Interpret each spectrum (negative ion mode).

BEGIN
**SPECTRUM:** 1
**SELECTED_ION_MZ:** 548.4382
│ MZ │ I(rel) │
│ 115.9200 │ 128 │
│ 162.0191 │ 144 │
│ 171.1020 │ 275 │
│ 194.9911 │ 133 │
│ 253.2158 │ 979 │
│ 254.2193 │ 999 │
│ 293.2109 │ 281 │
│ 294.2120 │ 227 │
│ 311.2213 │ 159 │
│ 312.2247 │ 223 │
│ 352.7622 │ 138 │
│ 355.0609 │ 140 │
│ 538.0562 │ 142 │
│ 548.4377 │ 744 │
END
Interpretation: Best ion formula, uncertain: C34H59O5-. The selected precursor is its M+1 isotope peak. Eluted at 4.0 min. Collision energy 35.

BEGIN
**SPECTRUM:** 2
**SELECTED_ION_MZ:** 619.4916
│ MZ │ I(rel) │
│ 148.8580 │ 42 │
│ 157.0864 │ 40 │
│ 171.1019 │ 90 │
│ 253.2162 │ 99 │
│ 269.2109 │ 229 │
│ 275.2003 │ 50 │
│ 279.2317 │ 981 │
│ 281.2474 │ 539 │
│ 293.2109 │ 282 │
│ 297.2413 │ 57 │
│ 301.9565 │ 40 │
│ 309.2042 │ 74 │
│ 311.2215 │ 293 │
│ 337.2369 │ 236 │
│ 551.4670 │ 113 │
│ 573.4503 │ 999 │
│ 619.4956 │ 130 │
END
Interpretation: Best ion formula, uncertain: C38H67O6-. Confidence 0.69. The spectrum may be mixed. Eluted at 4.2 min. Collision energy 35.
Fragment ions: 157.0864 C8H13O3- | 171.1019 C9H15O3- | 253.2162 C16H29O2- | 269.2109 C16H29O3- | 275.2003 C18H27O2- | 279.2317 C18H31O2- | 281.2474 C18H33O2- | 293.2109 C18H29O3- | 297.2413 C18H33O3- | 309.2042 C18H29O4- | 311.2215 C18H31O4- | 337.2369 C20H33O4- | 551.4670 C34H63O5- (C4H4O lost) | 573.4503 C36H61O5- (C2H6O lost) | 619.4956 precursor

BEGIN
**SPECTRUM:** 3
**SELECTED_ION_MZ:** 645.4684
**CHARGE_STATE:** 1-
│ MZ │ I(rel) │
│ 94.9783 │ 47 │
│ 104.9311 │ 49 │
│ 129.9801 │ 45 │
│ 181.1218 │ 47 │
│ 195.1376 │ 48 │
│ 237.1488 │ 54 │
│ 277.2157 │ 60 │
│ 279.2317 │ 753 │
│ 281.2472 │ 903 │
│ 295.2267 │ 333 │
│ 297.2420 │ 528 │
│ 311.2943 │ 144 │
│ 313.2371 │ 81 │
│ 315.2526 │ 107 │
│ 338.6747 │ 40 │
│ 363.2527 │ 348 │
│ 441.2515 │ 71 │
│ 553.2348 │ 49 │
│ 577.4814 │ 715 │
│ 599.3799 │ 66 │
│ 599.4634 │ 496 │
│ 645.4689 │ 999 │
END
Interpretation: Formula candidates: C39H65O7-, score 0.29. Mass differences fit CH2O2 to 599.4634. Eluted at 4.2 min. Collision energy 35.

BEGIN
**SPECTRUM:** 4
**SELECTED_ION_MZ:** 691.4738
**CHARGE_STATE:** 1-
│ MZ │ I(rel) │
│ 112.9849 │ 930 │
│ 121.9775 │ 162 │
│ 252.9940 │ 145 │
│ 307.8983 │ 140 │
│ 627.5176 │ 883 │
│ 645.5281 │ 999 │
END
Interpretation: Composition C38H66F3O7-; not identified further. This ion alone may not settle the call. Much of the strong signal is not assigned to this ion. Eluted at 4.6 min. Collision energy 35.

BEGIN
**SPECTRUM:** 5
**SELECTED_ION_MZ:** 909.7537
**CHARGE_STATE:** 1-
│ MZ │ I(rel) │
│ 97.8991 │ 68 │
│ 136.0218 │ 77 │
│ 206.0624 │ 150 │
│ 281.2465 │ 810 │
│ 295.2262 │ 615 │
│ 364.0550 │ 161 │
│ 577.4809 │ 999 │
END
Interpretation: Best ion formula, uncertain: C58H101O7-. Eluted at 4.6 min. Collision energy 35.
Fragment ions: 281.2465 C18H33O2- | 295.2262 C18H31O3- | 577.4809 C36H65O5-

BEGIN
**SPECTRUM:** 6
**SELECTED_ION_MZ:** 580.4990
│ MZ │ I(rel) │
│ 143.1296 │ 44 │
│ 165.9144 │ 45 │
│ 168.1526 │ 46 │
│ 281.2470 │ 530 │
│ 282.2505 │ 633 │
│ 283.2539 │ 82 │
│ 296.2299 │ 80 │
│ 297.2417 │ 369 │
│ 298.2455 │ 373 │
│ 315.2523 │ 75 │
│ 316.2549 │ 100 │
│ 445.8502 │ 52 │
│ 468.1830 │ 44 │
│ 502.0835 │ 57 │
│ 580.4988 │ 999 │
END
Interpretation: Best ion formula, uncertain: C36H67O5-. The selected precursor is its M+1 isotope peak. Eluted at 4.7 min. Collision energy 35.

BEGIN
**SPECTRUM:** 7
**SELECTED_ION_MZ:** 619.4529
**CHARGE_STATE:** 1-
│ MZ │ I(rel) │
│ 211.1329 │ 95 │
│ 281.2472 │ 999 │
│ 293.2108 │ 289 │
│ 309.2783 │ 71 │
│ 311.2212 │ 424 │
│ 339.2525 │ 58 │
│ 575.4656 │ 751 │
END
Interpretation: Best ion formula, uncertain: C37H63O7-. This ion alone may not settle the call. Confidence 0.60. Eluted at 4.8 min. Collision energy 35.
Fragment ions: 211.1329 C12H19O3- | 281.2472 C18H33O2- | 293.2108 C18H29O3- | 309.2783 C20H37O2- | 311.2212 C18H31O4- | 339.2525 C20H35O4- | 575.4656 C36H63O5- (CO2 lost)

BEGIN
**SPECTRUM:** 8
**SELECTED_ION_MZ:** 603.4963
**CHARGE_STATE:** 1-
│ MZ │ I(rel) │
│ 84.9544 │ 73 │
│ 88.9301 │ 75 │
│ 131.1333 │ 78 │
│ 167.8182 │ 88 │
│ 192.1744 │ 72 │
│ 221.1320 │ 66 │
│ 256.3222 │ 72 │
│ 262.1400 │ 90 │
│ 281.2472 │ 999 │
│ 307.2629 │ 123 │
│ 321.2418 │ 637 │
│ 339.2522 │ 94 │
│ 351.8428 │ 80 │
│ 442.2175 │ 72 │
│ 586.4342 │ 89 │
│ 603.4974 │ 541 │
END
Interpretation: Formula candidates: C38H67O5-, score 0.60. The first would be C38H68O5 as [M-H]-. If C38H67O5-: assigned ions: 339.2522 C20H35O4-, 321.2418 C20H33O3-, 307.2629 C20H35O2-, 281.2472 C18H33O2-, 221.1320 C17H17-. Eluted at 5.0 min. Collision energy 35.

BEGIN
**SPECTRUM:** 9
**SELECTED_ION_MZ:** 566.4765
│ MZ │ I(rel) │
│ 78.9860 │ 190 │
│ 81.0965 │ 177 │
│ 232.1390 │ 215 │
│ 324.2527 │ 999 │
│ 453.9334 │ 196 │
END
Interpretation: Best ion formula, uncertain: C34H64NO5-. This scan alone may not settle the call. Confidence 0.89. Eluted at 5.3 min. Collision energy 35.
Fragment ions: 324.2527 C19H34NO3-

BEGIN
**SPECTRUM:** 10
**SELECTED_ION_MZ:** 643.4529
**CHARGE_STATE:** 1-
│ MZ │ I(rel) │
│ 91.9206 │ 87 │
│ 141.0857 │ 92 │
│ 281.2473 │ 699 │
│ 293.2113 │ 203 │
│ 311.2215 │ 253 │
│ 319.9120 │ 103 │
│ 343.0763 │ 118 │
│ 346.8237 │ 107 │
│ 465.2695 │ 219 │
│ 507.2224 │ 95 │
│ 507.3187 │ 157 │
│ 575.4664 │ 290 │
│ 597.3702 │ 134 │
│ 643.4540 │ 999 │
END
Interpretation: Best ion formula, uncertain: C37H64NaO7-. This ion alone may not settle the call. Confidence 0.65. Eluted at 5.3 min. Collision energy 35.

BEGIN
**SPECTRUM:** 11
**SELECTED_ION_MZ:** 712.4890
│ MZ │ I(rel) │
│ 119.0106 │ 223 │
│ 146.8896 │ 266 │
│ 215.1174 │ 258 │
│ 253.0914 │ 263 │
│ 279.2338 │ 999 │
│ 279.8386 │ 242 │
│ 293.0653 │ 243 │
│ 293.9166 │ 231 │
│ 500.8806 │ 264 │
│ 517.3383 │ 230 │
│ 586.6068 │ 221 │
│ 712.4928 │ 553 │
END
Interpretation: Best ion formula, uncertain: C39H71NO8P-. The spectrum may be mixed. Eluted at 6.0 min. Collision energy 35.

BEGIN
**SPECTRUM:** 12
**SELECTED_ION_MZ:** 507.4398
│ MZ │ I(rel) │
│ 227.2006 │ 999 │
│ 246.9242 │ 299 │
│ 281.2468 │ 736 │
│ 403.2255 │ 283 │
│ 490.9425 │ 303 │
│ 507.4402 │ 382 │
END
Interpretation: C32H59O4-; most likely C32H60O4 as [M-H]-. No structure assigned. Confidence 0.72. Eluted at 6.1 min. Collision energy 35.
Structure candidates for C32H60O4 [M-H]-, most likely first: 7-[(Z)-octadec-9-enoyl]oxytetradecanoic acid, CCCCCCCCC=CCCCCCCCC(=O)OC(CCCCCCC)CCCCCC(=O)O 0.18 | 5-[(Z)-octadec-9-enoyl]oxytetradecanoic acid, CCCCCCCCC=CCCCCCCCC(=O)OC(CCCCCCCCC)CCCC(=O)O 0.09 | 9-[(Z)-octadec-9-enoyl]oxytetradecanoic acid, CCCCCCCCC=CCCCCCCCC(=O)OC(CCCCC)CCCCCCCC(=O)O 0.07 | 8-[(Z)-octadec-9-enoyl]oxytetradecanoic acid, CCCCCCCCC=CCCCCCCCC(=O)OC(CCCCCC)CCCCCCC(=O)O 0.06 | 3-[(Z)-octadec-9-enoyl]oxytetradecanoic acid, CCCCCCCCC=CCCCCCCCC(=O)OC(CCCCCCCCCCC)CC(=O)O 0.05 | not listed 0.55
Fragment ions: 227.2006 C14H27O2- | 281.2468 C18H33O2- | 507.4402 precursor

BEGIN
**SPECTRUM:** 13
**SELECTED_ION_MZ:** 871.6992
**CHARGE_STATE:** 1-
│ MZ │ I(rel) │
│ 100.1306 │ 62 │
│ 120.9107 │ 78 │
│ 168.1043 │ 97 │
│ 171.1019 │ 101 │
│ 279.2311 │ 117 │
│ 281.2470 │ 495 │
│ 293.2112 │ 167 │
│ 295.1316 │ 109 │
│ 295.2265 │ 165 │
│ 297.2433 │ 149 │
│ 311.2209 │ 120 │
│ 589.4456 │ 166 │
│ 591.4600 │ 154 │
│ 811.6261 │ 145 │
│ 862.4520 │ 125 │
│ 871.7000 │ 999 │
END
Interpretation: Best ion formula, uncertain: C54H95O8-. Eluted at 6.2 min. Collision energy 35.
Fragment ions: 171.1019 C9H15O3- | 279.2311 C18H31O2- | 281.2470 C18H33O2- | 293.2112 C18H29O3- | 295.1316 C19H19O3- | 295.2265 C18H31O3- | 297.2433 C18H33O3- | 311.2209 C18H31O4- | 589.4456 C36H61O6- | 591.4600 C36H63O6- | 871.7000 precursor

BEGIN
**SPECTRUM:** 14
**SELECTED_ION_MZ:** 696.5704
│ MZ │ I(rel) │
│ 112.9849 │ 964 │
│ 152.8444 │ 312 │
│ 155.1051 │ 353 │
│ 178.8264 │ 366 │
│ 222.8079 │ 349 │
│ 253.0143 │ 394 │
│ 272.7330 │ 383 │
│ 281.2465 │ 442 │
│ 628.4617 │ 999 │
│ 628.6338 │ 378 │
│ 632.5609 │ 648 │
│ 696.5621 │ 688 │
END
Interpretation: Reads as inorganic or metal-containing ion. Confidence 0.65. Eluted at 6.7 min. Collision energy 35.

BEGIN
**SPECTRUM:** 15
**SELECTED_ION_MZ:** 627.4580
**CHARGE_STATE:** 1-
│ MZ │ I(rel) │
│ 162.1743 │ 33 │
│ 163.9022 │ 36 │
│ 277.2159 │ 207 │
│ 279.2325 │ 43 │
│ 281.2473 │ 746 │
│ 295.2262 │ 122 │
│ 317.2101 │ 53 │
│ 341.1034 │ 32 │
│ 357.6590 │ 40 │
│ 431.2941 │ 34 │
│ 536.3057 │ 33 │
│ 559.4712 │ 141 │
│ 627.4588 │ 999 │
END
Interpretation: Best ion formula, uncertain: C37H64NaO6-. This ion alone may not settle the call. Confidence 0.85. Eluted at 6.8 min. Collision energy 35.
Fragment ions: 279.2325 C18H31O2- | 627.4588 precursor

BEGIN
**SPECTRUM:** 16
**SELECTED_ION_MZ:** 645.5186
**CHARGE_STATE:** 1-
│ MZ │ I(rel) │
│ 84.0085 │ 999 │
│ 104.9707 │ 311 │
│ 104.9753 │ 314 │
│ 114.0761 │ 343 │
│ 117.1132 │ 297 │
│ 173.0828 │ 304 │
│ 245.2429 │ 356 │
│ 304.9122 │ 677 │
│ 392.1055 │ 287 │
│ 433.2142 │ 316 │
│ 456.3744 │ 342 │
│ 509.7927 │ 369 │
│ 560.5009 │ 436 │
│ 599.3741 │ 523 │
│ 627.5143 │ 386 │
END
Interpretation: Best ion formula, uncertain: C37H70N2NaO5-. This ion alone may not settle the call. Much of the strong signal is not assigned to this ion. Eluted at 7.1 min. Collision energy 35.

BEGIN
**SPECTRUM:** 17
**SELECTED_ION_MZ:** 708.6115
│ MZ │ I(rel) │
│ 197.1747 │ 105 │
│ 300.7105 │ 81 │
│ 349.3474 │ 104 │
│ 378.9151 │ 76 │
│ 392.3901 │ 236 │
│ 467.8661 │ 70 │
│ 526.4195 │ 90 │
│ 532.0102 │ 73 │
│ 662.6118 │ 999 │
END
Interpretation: Tentatively the lipid Cer 42:2;O3 (C42H81NO4, [M+HCOO]-). Confidence 0.63. Eluted at 7.7 min. Collision energy 35.
Fragment ions: 349.3474 C24H45O- | 392.3901 C26H50NO- | 662.6118 C42H80NO4- (CH2O2 lost)

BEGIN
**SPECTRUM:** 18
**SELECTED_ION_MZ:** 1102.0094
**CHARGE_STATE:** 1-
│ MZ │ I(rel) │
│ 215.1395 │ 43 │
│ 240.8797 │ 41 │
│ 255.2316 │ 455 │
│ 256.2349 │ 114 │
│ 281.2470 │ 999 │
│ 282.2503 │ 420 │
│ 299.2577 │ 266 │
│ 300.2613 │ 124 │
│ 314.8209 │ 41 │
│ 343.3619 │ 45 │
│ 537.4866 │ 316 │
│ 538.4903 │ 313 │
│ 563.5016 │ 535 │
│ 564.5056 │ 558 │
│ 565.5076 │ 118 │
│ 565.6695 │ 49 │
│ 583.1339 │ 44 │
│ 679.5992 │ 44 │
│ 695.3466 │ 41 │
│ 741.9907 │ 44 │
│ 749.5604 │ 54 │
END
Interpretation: Best ion formula, uncertain: C70H133O8-. This scan alone may not settle the call. Much of the strong signal is not assigned to this ion. Eluted at 7.9 min. Collision energy 35.

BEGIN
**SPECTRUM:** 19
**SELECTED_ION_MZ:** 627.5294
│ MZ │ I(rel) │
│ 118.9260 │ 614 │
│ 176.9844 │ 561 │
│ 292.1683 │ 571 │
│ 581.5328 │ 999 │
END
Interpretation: Reads as inorganic or metal-containing ion. Confidence 0.65. Eluted at 8.2 min. Collision energy 35.

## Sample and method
Species: Homo sapiens
Acquired on: Obitrap ID-X Tribrid
Material: tibial bone
Decomposition stage: Skeletonised
Time: 872 days post-mortem
Method: HILIC, negative ESI, metabolomics
Clinical group: deceased body donor
Project: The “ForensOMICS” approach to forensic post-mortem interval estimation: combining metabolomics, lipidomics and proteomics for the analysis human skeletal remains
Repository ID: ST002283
